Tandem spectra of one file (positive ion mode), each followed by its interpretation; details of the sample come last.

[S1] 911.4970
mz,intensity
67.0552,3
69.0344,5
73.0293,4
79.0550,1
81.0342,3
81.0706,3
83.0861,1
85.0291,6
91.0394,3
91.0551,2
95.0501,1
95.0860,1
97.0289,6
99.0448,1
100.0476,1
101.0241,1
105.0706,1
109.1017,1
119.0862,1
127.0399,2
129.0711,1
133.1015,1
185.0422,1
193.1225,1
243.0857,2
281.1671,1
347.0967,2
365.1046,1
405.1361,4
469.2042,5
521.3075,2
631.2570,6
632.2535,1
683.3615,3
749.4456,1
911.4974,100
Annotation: Ion C45H76NaO17+, likely [M+Na]+ of C45H76O17; structure open. (p = 0.77). Collision energy 27.5.
Fragment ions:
- m/z 67.0552 C5H7+
- m/z 69.0344 C4H5O+
- m/z 73.0293 C3H5O2+
- m/z 79.0550 C6H7+
- m/z 81.0342 C5H5O+
- m/z 81.0706 C6H9+
- m/z 83.0861 C6H11+
- m/z 85.0291 C4H5O2+
- m/z 91.0394 C3H7O3+
- m/z 91.0551 C7H7+
- m/z 95.0501 C6H7O+
- m/z 95.0860 C7H11+
- m/z 97.0289 C5H5O2+
- m/z 99.0448 C5H7O2+
- m/z 101.0241 C4H5O3+
- m/z 105.0706 C8H9+
- m/z 109.1017 C8H13+
- m/z 119.0862 C9H11+
- m/z 127.0399 C6H7O3+
- m/z 133.1015 C10H13+
- m/z 185.0422 C6H10NaO5+
- m/z 193.1225 C12H17O2+
- m/z 243.0857 C11H15O6+
- m/z 405.1361 C15H26NaO11+
- m/z 469.2042 C21H34NaO10+
- m/z 631.2570 C27H44NaO15+
- m/z 683.3615 C33H56NaO13+
- m/z 749.4456 C39H66NaO12+
- m/z 911.4974 precursor

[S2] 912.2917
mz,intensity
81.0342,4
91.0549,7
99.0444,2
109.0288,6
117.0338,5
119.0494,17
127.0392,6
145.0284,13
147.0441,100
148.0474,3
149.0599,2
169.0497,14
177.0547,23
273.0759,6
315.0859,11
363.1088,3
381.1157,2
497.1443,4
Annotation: Tentatively COc1cc(C=CC(=O)OCC2OC(OC3(COC(C)=O)OC(COC(=O)C=Cc4ccc(O)cc4)C(O)C3OC(=O)C=Cc3ccc(O)cc3)C(OC(C)=O)C(O)C2O)ccc1O or a related isomer (C44H46O20, [M+NH4]+). (p = 0.52). Collision energy 27.5.
Structure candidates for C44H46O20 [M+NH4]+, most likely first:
- 14% Smilaside f, COc1cc(C=CC(=O)OCC2OC(COC(=O)C=Cc3ccc(O)cc3)(OC3OC(COC(C)=O)C(O)C(O)C3OC(C)=O)C(OC(=O)C=Cc3ccc(O)cc3)C2O)ccc1O
- 11% COc1cc(C=CC(=O)OCC2OC(OC3(COC(C)=O)OC(COC(=O)C=Cc4ccc(O)cc4)C(O)C3OC(=O)C=Cc3ccc(O)cc3)C(OC(C)=O)C(O)C2O)ccc1O
- 75% something else
Fragment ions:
- m/z 81.0342 C5H5O+
- m/z 91.0549 C7H7+
- m/z 109.0288 C6H5O2+
- m/z 117.0338 C8H5O+
- m/z 119.0494 C8H7O+
- m/z 127.0392 C6H7O3+
- m/z 145.0284 C9H5O2+
- m/z 147.0441 C9H7O2+
- m/z 169.0497 C8H9O4+
- m/z 177.0547 C10H9O3+
- m/z 273.0759 C15H13O5+
- m/z 315.0859 C17H15O6+
- m/z 497.1443 C26H25O10+

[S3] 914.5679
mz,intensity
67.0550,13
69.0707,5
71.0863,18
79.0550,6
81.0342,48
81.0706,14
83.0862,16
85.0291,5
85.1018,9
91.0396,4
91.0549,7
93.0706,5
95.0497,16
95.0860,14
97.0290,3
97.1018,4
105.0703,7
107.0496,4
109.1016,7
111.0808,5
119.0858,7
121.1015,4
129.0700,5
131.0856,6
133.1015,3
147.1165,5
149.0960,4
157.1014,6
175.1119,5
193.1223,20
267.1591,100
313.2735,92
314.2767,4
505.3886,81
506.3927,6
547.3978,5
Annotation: Fragments with one fitting formula: 157.1014 C12H13+, 131.0856 C10H11+, 129.0700 C10H9+, 119.0858 C9H11+, 109.1016 C8H13+, 105.0703 C8H9+, 95.0860 C7H11+, 95.0497 C6H7O+, 91.0549 C7H7+. Collision energy 27.5.

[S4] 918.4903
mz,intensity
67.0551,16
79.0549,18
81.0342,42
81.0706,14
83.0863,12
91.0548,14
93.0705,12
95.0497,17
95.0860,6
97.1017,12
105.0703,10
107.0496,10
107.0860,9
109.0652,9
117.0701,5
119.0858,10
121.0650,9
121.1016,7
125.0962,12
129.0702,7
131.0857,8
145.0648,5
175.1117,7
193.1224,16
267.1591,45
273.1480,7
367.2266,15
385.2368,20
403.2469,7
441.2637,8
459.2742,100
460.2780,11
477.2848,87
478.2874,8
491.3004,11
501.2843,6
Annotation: Fragments with one fitting formula: 131.0857 C10H11+, 129.0702 C10H9+, 125.0962 C8H13O+, 121.1016 C9H13+, 121.0650 C8H9O+, 119.0858 C9H11+, 117.0701 C9H9+, 109.0652 C7H9O+, 107.0860 C8H11+, 107.0496 C7H7O+, 105.0703 C8H9+, 97.1017 C7H13+, 95.0860 C7H11+, 95.0497 C6H7O+, 93.0705 C7H9+, 91.0548 C7H7+. Collision energy 27.5.

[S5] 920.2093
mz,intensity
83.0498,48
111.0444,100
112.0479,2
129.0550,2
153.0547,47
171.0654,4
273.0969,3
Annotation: Fragments with one fitting formula: 153.0547 C8H9O3+, 111.0444 C6H7O2+. Collision energy 27.5.

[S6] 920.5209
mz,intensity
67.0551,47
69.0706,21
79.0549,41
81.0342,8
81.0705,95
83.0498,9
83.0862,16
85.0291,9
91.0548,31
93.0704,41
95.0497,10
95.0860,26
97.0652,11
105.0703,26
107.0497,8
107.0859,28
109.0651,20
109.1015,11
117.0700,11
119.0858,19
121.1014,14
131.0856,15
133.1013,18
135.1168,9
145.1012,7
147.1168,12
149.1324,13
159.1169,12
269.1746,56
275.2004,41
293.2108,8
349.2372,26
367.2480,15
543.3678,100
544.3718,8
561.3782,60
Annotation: Ion C45H78NO18+, likely [M+NH4]+ of C45H74O18; structure open. (p = 0.85). Collision energy 27.5.
Fragment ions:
- m/z 67.0551 C5H7+
- m/z 69.0706 C5H9+
- m/z 79.0549 C6H7+
- m/z 81.0342 C5H5O+
- m/z 81.0705 C6H9+
- m/z 83.0498 C5H7O+
- m/z 83.0862 C6H11+
- m/z 85.0291 C4H5O2+
- m/z 91.0548 C7H7+
- m/z 93.0704 C7H9+
- m/z 95.0497 C6H7O+
- m/z 95.0860 C7H11+
- m/z 97.0652 C6H9O+
- m/z 105.0703 C8H9+
- m/z 107.0497 C7H7O+
- m/z 107.0859 C8H11+
- m/z 109.0651 C7H9O+
- m/z 109.1015 C8H13+
- m/z 117.0700 C9H9+
- m/z 119.0858 C9H11+
- m/z 121.1014 C9H13+
- m/z 131.0856 C10H11+
- m/z 133.1013 C10H13+
- m/z 135.1168 C10H15+
- m/z 145.1012 C11H13+
- m/z 147.1168 C11H15+
- m/z 149.1324 C11H17+
- m/z 159.1169 C12H15+
- m/z 269.1746 C15H25O4+
- m/z 275.2004 C18H27O2+
- m/z 293.2108 C18H29O3+
- m/z 349.2372 C21H33O4+
- m/z 367.2480 C21H35O5+
- m/z 543.3678 C33H51O6+
- m/z 561.3782 C33H53O7+

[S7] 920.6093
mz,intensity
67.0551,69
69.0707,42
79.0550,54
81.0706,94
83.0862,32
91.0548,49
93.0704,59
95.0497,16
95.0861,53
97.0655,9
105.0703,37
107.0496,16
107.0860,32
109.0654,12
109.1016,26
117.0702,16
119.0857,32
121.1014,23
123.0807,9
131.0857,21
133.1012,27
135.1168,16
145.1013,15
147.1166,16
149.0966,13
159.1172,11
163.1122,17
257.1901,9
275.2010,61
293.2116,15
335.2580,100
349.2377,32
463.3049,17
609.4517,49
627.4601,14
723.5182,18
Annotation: Ion C51H86NO13+, likely [M+NH4]+ of C51H82O13; structure open. (p = 0.78). Collision energy 27.5.
Fragment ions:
- m/z 67.0551 C5H7+
- m/z 69.0707 C5H9+
- m/z 79.0550 C6H7+
- m/z 81.0706 C6H9+
- m/z 83.0862 C6H11+
- m/z 91.0548 C7H7+
- m/z 93.0704 C7H9+
- m/z 95.0497 C6H7O+
- m/z 95.0861 C7H11+
- m/z 97.0655 C6H9O+
- m/z 105.0703 C8H9+
- m/z 107.0496 C7H7O+
- m/z 107.0860 C8H11+
- m/z 109.0654 C7H9O+
- m/z 109.1016 C8H13+
- m/z 117.0702 C9H9+
- m/z 119.0857 C9H11+
- m/z 121.1014 C9H13+
- m/z 123.0807 C8H11O+
- m/z 131.0857 C10H11+
- m/z 133.1012 C10H13+
- m/z 135.1168 C10H15+
- m/z 145.1013 C11H13+
- m/z 147.1166 C11H15+
- m/z 149.0966 C10H13O+
- m/z 159.1172 C12H15+
- m/z 163.1122 C11H15O+
- m/z 257.1901 C18H25O+
- m/z 275.2010 C18H27O2+
- m/z 293.2116 C18H29O3+
- m/z 335.2580 C21H35O3+
- m/z 349.2377 C21H33O4+
- m/z 463.3049 C27H43O6+
- m/z 609.4517 C39H61O5+
- m/z 723.5182 C45H71O7+

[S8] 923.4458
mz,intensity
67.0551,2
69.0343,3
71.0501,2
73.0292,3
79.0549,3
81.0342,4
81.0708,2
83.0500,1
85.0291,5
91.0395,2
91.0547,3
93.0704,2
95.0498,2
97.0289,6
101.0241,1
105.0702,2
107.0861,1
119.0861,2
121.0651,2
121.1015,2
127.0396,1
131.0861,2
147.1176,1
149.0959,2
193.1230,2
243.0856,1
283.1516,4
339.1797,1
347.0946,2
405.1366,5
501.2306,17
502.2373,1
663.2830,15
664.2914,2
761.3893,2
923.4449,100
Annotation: Ion C41H72NaO21+, likely [M+Na]+ of C41H72O21; structure open. (p = 0.81). Collision energy 27.5.
Fragment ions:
- m/z 67.0551 C5H7+
- m/z 69.0343 C4H5O+
- m/z 71.0501 C4H7O+
- m/z 73.0292 C3H5O2+
- m/z 79.0549 C6H7+
- m/z 81.0342 C5H5O+
- m/z 81.0708 C6H9+
- m/z 83.0500 C5H7O+
- m/z 85.0291 C4H5O2+
- m/z 91.0395 C3H7O3+
- m/z 91.0547 C7H7+
- m/z 93.0704 C7H9+
- m/z 95.0498 C6H7O+
- m/z 97.0289 C5H5O2+
- m/z 101.0241 C4H5O3+
- m/z 105.0702 C8H9+
- m/z 107.0861 C8H11+
- m/z 119.0861 C9H11+
- m/z 121.0651 C8H9O+
- m/z 121.1015 C9H13+
- m/z 127.0396 C6H7O3+
- m/z 131.0861 C10H11+
- m/z 147.1176 C11H15+
- m/z 149.0959 C10H13O+
- m/z 193.1230 C12H17O2+
- m/z 283.1516 C13H24NaO5+
- m/z 339.1797 C18H27O6+
- m/z 347.0946 C12H20NaO10+
- m/z 405.1366 C15H26NaO11+
- m/z 501.2306 C22H38NaO11+
- m/z 663.2830 C28H48NaO16+
- m/z 664.2914 C28H49NaO16+•
- m/z 923.4449 precursor

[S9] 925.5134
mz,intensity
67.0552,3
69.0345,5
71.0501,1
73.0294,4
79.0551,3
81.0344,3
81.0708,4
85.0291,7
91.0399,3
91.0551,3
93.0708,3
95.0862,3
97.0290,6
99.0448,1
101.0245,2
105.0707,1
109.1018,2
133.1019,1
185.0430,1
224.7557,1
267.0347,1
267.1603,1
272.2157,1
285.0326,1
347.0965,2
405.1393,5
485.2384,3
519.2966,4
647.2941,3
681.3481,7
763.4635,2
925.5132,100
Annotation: Tentative composition C46H78NaO17+. (p = 0.56). Collision energy 27.5.
Fragment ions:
- m/z 67.0552 C5H7+
- m/z 69.0345 C4H5O+
- m/z 71.0501 C4H7O+
- m/z 73.0294 C3H5O2+
- m/z 79.0551 C6H7+
- m/z 81.0344 C5H5O+
- m/z 81.0708 C6H9+
- m/z 85.0291 C4H5O2+
- m/z 91.0399 C3H7O3+
- m/z 91.0551 C7H7+
- m/z 93.0708 C7H9+
- m/z 95.0862 C7H11+
- m/z 97.0290 C5H5O2+
- m/z 99.0448 C5H7O2+
- m/z 105.0707 C8H9+
- m/z 109.1018 C8H13+
- m/z 133.1019 C10H13+
- m/z 185.0430 C6H10NaO5+
- m/z 267.0347 C8H11O10+
- m/z 267.1603 C15H23O4+
- m/z 405.1393 C17H25O11+
- m/z 485.2384 C24H37O10+
- m/z 519.2966 C29H43O8+
- m/z 925.5132 precursor

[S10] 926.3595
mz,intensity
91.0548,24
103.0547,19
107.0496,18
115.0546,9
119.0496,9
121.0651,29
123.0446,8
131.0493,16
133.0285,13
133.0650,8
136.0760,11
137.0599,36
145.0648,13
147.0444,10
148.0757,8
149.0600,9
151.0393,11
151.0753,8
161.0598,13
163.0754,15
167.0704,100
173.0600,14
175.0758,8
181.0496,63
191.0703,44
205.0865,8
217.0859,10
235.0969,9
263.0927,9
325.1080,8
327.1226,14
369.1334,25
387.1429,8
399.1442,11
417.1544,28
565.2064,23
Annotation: Fragments with one fitting formula: 137.0599 C8H9O2+, 136.0760 C8H10NO+, 123.0446 C7H7O2+, 121.0651 C8H9O+, 115.0546 C9H7+, 107.0496 C7H7O+, 103.0547 C8H7+, 91.0548 C7H7+. Collision energy 27.5.

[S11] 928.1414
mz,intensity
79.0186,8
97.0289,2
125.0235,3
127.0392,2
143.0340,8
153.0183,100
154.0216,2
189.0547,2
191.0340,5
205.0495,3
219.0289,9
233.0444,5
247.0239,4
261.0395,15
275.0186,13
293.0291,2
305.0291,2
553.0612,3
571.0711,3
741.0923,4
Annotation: Ion C40H34NO25+, likely [M+NH4]+ of C40H30O25; structure open. (p = 0.84). Collision energy 27.5.
Structure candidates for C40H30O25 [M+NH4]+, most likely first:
- 21% O=C(OCC1OC(OC(=O)c2cc(O)c(O)c(O)c2)C(O)C(OC(=O)c2cc(O)c(O)c(O)c2)C1OC(=O)C1CC(=O)c2oc(=O)c3cc(O)c(O)c(O)c3c21)c1cc(O)c(O)c(O)c1
- 79% something else
Fragment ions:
- m/z 79.0186 C5H3O+
- m/z 143.0340 C6H7O4+
- m/z 153.0183 C7H5O4+
- m/z 191.0340 C10H7O4+
- m/z 219.0289 C11H7O5+
- m/z 233.0444 C12H9O5+
- m/z 247.0239 C12H7O6+
- m/z 261.0395 C13H9O6+
- m/z 275.0186 C13H7O7+
- m/z 741.0923 C33H25O20+

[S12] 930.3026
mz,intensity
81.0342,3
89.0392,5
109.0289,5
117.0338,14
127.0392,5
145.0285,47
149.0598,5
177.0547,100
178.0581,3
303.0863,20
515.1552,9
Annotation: Tentatively COc1cc(C=CC(=O)OCC2OC(CO)(OC3OC(COC(C)=O)C(O)C(O)C3OC(=O)C=Cc3ccc(O)c(OC)c3)C(OC(=O)C=Cc3ccc(O)c(OC)c3)C2O)ccc1O or a related isomer (C44H48O21, [M+NH4]+). Likely class: Carboxylic acids and derivatives. (p = 0.53). Collision energy 27.5.
Structure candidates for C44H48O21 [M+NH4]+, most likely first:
- 25% Quiquesetinerviuside c, COc1cc(C=CC(=O)OCC2OC(CO)(OC3OC(CO)C(OC(=O)C=Cc4ccc(O)c(OC)c4)C(O)C3OC(C)=O)C(OC(=O)C=Cc3ccc(O)c(OC)c3)C2O)ccc1O
- 23% COc1cc(C=CC(=O)OCC2OC(CO)(OC3OC(COC(C)=O)C(O)C(O)C3OC(=O)C=Cc3ccc(O)c(OC)c3)C(OC(=O)C=Cc3ccc(O)c(OC)c3)C2O)ccc1O
- 9% Quiquesetinerviuside b, COc1cc(C=CC(=O)OCC2OC(CO)(OC3OC(COC(C)=O)C(OC(=O)C=Cc4ccc(O)c(OC)c4)C(O)C3O)C(OC(=O)C=Cc3ccc(O)c(OC)c3)C2O)ccc1O
- 8% COc1cc(C=CC(=O)OC2C(COC(C)=O)OC(OC3(CO)OC(CO)C(OC(=O)C=Cc4ccc(O)c(OC)c4)C3OC(=O)C=Cc3ccc(O)c(OC)c3)C(O)C2O)ccc1O
- 3% COc1cc(C=CC(=O)OCC2OC(OC3(CO)OC(COC(=O)C=Cc4ccc(O)c(OC)c4)C(O)C3OC(=O)C=Cc3ccc(O)c(OC)c3)C(OC(C)=O)C(O)C2O)ccc1O (in silico)
- 32% something else
Fragment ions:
- m/z 89.0392 C7H5+
- m/z 109.0289 C6H5O2+
- m/z 117.0338 C8H5O+
- m/z 127.0392 C6H7O3+
- m/z 145.0285 C9H5O2+
- m/z 149.0598 C9H9O2+
- m/z 177.0547 C10H9O3+
- m/z 303.0863 C16H15O6+
- m/z 515.1552 C26H27O11+

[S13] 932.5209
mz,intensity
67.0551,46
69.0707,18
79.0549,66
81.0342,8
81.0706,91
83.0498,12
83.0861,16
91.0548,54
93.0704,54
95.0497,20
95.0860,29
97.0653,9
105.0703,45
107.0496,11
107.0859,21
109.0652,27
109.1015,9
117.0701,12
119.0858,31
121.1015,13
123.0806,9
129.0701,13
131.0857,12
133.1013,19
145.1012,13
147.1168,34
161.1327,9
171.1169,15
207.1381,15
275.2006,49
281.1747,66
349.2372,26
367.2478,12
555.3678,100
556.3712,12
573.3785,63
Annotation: Ion C46H78NO18+, likely [M+NH4]+ of C46H74O18; structure open. (p = 0.76). Collision energy 27.5.
Fragment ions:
- m/z 67.0551 C5H7+
- m/z 69.0707 C5H9+
- m/z 79.0549 C6H7+
- m/z 81.0342 C5H5O+
- m/z 81.0706 C6H9+
- m/z 83.0498 C5H7O+
- m/z 83.0861 C6H11+
- m/z 91.0548 C7H7+
- m/z 93.0704 C7H9+
- m/z 95.0497 C6H7O+
- m/z 95.0860 C7H11+
- m/z 97.0653 C6H9O+
- m/z 105.0703 C8H9+
- m/z 107.0496 C7H7O+
- m/z 107.0859 C8H11+
- m/z 109.0652 C7H9O+
- m/z 109.1015 C8H13+
- m/z 117.0701 C9H9+
- m/z 119.0858 C9H11+
- m/z 121.1015 C9H13+
- m/z 123.0806 C8H11O+
- m/z 129.0701 C10H9+
- m/z 131.0857 C10H11+
- m/z 133.1013 C10H13+
- m/z 145.1012 C11H13+
- m/z 147.1168 C11H15+
- m/z 161.1327 C12H17+
- m/z 171.1169 C13H15+
- m/z 207.1381 C13H19O2+
- m/z 275.2006 C18H27O2+
- m/z 281.1747 C16H25O4+
- m/z 349.2372 C21H33O4+
- m/z 367.2478 C21H35O5+
- m/z 555.3678 C34H51O6+
- m/z 573.3785 C34H53O7+

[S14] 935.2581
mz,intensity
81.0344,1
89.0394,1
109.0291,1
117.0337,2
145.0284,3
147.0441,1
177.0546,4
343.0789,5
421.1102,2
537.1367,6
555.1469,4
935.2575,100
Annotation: Tentatively Quiquesetinerviuside b, COc1cc(C=CC(=O)OCC2OC(CO)(OC3OC(COC(C)=O)C(OC(=O)C=Cc4ccc(O)c(OC)c4)C(O)C3O)C(OC(=O)C=Cc3ccc(O)c(OC)c3)C2O)ccc1O or a related isomer (C44H48O21, [M+Na]+). (p = 0.51). Collision energy 27.5.
Structure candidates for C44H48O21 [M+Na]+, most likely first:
- 20% Quiquesetinerviuside b, COc1cc(C=CC(=O)OCC2OC(CO)(OC3OC(COC(C)=O)C(OC(=O)C=Cc4ccc(O)c(OC)c4)C(O)C3O)C(OC(=O)C=Cc3ccc(O)c(OC)c3)C2O)ccc1O
- 80% something else
Fragment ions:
- m/z 81.0344 C5H5O+
- m/z 89.0394 C7H5+
- m/z 109.0291 C6H5O2+
- m/z 117.0337 C8H5O+
- m/z 145.0284 C9H5O2+
- m/z 147.0441 C9H7O2+
- m/z 177.0546 C10H9O3+
- m/z 343.0789 C16H16NaO7+
- m/z 421.1102 C18H22NaO10+
- m/z 537.1367 C26H26NaO11+
- m/z 555.1469 C26H28NaO12+
- m/z 935.2575 precursor

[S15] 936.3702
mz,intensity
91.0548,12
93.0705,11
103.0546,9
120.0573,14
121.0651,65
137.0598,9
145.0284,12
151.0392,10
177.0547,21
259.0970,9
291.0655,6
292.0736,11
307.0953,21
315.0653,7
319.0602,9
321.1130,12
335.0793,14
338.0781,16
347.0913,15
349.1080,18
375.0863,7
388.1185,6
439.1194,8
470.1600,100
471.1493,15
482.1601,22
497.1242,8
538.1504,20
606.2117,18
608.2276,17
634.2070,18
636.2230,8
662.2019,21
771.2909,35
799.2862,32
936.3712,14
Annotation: Tentative composition C54H54N3O12+. (p = 0.58). Collision energy 27.5.
Structure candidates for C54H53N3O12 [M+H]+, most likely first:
- 20% COc1cc(C=C(Oc2cc3c(cc2OC)C=C(C(=O)NCCc2ccc(O)cc2)C(C(=O)NCCc2ccc(O)cc2)C3c2ccc(O)c(OC)c2)C(=O)NCCc2ccc(O)cc2)ccc1O
- 3% COc1cc(C2Oc3c(OC)cc(C=C(Oc4ccc(C=CC(=O)NCCc5ccc(O)cc5)cc4OC)C(=O)NCCc4ccc(O)cc4)cc3C2C(=O)NCCc2ccc(O)cc2)ccc1O
- 77% something else
Fragment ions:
- m/z 91.0548 C7H7+
- m/z 93.0705 C7H9+
- m/z 103.0546 C8H7+
- m/z 120.0573 C8H8O+•
- m/z 121.0651 C8H9O+
- m/z 137.0598 C8H9O2+
- m/z 145.0284 C9H5O2+
- m/z 151.0392 C8H7O3+
- m/z 177.0547 C10H9O3+
- m/z 259.0970 C15H15O4+
- m/z 291.0655 C18H11O4+
- m/z 292.0736 C18H12O4+•
- m/z 307.0953 C17H13N3O3+•
- m/z 315.0653 C20H11O4+
- m/z 319.0602 C19H11O5+
- m/z 321.1130 C20H17O4+
- m/z 335.0793 C19H13NO5+•
- m/z 338.0781 C17H12N3O5+
- m/z 347.0913 C21H15O5+
- m/z 349.1080 C21H17O5+
- m/z 375.0863 C22H15O6+
- m/z 388.1185 C23H18NO5+
- m/z 439.1194 C27H19O6+
- m/z 470.1600 C28H24NO6+
- m/z 482.1601 C29H24NO6+
- m/z 497.1242 C29H21O8+
- m/z 538.1504 C31H24NO8+
- m/z 606.2117 C36H32NO8+
- m/z 608.2276 C36H34NO8+
- m/z 634.2070 C37H32NO9+
- m/z 636.2230 C37H34NO9+
- m/z 662.2019 C38H32NO10+
- m/z 771.2909 C45H43N2O10+
- m/z 799.2862 C46H43N2O11+
- m/z 936.3712 precursor

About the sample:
Organism listed for the study: Persicaria chinensis
MS platform: Q Exactive
Study: Reference metabolome of Persicaria chinensis, several tissues, redundant spectra removed
